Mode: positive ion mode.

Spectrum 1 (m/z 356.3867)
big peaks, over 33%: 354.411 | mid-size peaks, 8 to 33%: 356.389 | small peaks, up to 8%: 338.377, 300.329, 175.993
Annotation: Best ion formula, uncertain: C23H50NO+. This scan alone may not settle the call. Much of the strong signal is not assigned to this ion. Retention 698 s.

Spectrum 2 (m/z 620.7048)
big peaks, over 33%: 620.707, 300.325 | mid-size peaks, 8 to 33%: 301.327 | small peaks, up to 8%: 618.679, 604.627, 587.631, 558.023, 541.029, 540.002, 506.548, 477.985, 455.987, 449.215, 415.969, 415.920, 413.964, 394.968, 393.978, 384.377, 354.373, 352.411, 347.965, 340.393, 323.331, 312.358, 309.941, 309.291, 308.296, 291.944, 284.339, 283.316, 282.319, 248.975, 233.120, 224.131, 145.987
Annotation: Likely inorganic or metal-containing ion. This scan alone may not settle the call. Retention 686 s.

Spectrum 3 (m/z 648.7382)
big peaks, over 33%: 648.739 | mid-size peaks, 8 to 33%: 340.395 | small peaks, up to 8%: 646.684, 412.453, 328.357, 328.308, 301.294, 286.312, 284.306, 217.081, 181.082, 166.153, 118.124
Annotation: Best ion formula, uncertain: C45H94N+. This scan alone may not settle the call. Retention 691 s.

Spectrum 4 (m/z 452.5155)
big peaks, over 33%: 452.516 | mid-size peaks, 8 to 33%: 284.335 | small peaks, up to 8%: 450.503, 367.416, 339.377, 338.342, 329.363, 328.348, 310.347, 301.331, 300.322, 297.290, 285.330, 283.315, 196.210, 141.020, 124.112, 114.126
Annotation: Best ion formula, uncertain: C31H66N+. This scan alone may not settle the call. Retention 694 s.

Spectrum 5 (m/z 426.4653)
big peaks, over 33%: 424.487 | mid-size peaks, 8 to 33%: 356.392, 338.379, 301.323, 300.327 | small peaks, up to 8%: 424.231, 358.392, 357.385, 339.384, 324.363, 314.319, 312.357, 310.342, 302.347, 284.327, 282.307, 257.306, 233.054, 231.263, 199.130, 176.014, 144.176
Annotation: The ion is C28H60NO+. This scan alone may not settle the call. Much of the strong signal is not assigned to this ion. Retention 685 s.

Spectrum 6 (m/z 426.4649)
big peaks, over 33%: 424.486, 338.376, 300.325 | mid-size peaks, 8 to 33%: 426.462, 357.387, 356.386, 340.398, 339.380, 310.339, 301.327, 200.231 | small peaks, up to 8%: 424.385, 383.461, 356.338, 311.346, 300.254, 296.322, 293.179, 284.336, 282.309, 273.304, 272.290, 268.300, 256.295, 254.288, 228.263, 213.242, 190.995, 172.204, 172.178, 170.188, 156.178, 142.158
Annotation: Best ion formula, uncertain: C28H60NO+. This scan alone may not settle the call. Retention 688 s.

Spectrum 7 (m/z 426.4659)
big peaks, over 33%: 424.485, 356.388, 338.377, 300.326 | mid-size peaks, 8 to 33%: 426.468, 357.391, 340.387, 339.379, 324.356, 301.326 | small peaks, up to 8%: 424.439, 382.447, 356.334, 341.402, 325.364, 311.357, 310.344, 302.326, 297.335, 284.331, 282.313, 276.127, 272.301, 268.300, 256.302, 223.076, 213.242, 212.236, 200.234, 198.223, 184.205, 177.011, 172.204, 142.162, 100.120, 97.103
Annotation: Best ion formula, uncertain: C28H60NO+. This scan alone may not settle the call. Retention 690 s.
Fragment ions: 426.468 C28H60NO+ (precursor); 356.388 C23H50NO+ (C5H10 lost); 338.377 C23H48N+ (C5H12O lost); 310.344 C21H44N+; 300.326 C19H42NO+; 284.331 C19H42N+; 282.313 C19H40N+; 268.300 C18H38N+; 212.236 C14H30N+

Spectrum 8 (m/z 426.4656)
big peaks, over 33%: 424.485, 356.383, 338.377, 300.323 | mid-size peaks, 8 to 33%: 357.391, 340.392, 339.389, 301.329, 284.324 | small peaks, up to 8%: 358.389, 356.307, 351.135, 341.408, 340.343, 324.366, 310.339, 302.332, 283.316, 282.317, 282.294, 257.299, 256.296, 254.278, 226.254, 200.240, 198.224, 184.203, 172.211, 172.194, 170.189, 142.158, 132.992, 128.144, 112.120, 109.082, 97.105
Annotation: Best ion formula, uncertain: C28H60NO+. This scan alone may not settle the call. Retention 689 s.

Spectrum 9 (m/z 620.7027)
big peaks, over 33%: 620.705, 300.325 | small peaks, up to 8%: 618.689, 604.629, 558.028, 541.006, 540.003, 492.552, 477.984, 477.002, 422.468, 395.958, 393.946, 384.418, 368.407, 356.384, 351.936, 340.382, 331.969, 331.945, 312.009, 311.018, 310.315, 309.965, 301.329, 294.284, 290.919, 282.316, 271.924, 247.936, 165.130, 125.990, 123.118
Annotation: Likely inorganic or metal-containing ion. This scan alone may not settle the call. Retention 688 s.

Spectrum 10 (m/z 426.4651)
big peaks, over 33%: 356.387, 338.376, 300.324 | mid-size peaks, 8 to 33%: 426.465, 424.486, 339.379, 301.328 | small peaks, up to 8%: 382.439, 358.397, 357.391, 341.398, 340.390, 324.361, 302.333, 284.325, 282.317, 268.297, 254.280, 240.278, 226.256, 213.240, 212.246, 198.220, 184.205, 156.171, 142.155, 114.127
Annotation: Best ion formula, uncertain: C28H60NO+. This scan alone may not settle the call. Retention 694 s.
Fragment ions: 426.465 C28H60NO+ (precursor); 382.439 C26H56N+ (C2H4O lost); 356.387 C23H50NO+ (C5H10 lost); 338.376 C23H48N+ (C5H12O lost); 324.361 C22H46N+; 300.324 C19H42NO+

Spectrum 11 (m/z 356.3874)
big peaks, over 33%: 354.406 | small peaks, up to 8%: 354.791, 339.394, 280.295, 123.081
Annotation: Best ion formula, uncertain: C23H50NO+. This scan alone may not settle the call. Much of the strong signal is not assigned to this ion. Retention 699 s.

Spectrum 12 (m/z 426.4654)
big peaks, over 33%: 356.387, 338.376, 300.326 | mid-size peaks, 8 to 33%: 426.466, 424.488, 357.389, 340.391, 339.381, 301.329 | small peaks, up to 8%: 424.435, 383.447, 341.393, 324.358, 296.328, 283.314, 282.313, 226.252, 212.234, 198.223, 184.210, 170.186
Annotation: Best ion formula, uncertain: C28H60NO+. This scan alone may not settle the call. Retention 697 s.
Fragment ions: 426.466 C28H60NO+ (precursor); 356.387 C23H50NO+ (C5H10 lost); 340.391 C23H50N+ (C5H10O lost); 338.376 C23H48N+ (C5H12O lost); 300.326 C19H42NO+; 282.313 C19H40N+

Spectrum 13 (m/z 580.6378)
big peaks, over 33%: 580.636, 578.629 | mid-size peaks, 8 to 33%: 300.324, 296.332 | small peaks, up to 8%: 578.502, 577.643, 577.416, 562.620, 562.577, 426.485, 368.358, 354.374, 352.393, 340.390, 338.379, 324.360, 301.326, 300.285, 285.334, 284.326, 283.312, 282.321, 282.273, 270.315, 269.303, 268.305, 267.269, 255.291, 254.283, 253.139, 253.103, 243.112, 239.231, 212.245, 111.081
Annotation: Best ion formula, uncertain: C39H82NO+. This scan alone may not settle the call. Retention 699 s.

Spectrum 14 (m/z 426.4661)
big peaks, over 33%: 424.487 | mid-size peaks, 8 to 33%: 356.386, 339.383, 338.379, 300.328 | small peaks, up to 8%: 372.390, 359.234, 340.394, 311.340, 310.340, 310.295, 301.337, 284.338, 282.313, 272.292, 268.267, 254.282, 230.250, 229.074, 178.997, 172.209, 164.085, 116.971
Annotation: The ion is C28H60NO+. This scan alone may not settle the call. Much of the strong signal is not assigned to this ion. Retention 684 s.

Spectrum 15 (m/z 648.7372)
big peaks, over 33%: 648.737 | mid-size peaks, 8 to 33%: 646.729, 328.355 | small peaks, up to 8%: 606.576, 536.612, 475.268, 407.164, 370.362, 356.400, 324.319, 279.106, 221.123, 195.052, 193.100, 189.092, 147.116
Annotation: Best ion formula, uncertain: C45H94N+. This scan alone may not settle the call. Retention 687 s.

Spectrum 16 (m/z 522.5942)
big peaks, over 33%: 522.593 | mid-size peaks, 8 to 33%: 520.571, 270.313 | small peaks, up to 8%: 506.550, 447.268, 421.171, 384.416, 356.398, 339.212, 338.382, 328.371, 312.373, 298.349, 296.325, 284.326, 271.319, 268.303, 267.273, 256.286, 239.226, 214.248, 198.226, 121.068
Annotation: Best ion formula, uncertain: C36H76N+. This scan alone may not settle the call. Retention 695 s.

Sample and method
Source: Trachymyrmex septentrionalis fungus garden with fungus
Acquired on: maXis
Strain: JKS1884
Extract: dichloromethane-methanol 2:1
Method: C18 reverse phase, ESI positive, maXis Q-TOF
Material: fungus garden
Study: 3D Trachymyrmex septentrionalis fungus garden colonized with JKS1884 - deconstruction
